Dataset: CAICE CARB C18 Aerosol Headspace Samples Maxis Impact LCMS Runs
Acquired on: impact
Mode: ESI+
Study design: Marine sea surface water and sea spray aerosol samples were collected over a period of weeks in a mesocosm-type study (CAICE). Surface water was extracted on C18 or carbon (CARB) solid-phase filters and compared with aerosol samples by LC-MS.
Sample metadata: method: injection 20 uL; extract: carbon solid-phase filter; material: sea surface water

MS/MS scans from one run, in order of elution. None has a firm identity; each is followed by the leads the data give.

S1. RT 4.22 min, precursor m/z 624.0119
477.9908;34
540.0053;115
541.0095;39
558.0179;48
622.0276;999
Likely inorganic or metal-containing ion.

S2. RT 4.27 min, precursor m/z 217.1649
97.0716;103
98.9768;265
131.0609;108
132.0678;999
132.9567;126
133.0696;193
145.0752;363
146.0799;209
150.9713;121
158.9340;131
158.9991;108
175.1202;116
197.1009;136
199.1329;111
Mass differences fit C3H6 to 175.1202. Low-mass fragments fit 146.0799 C6H12NO3+.

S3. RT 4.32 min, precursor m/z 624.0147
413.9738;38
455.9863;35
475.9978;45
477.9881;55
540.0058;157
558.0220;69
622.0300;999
Likely inorganic or metal-containing ion. A better scan would help confirm this.

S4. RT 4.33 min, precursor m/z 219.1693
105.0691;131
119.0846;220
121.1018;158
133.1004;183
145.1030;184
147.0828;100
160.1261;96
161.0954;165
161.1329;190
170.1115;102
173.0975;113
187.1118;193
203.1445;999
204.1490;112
No confident match or formula.

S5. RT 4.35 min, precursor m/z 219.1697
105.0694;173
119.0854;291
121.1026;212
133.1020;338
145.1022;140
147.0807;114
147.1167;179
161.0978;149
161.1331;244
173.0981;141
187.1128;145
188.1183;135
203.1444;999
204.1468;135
Unknown.

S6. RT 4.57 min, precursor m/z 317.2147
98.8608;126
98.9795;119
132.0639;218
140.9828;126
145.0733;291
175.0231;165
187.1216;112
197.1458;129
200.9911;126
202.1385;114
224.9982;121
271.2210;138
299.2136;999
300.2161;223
Low-mass fragments fit 132.0639 C5H10NO3+.

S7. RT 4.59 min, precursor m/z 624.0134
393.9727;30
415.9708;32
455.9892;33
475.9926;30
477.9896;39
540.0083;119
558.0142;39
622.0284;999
Likely inorganic or metal-containing ion. A better scan would help confirm this.

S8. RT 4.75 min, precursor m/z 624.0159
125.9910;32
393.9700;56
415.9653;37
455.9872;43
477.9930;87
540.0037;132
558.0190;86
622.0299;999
Likely inorganic or metal-containing ion. A better scan would help confirm this.
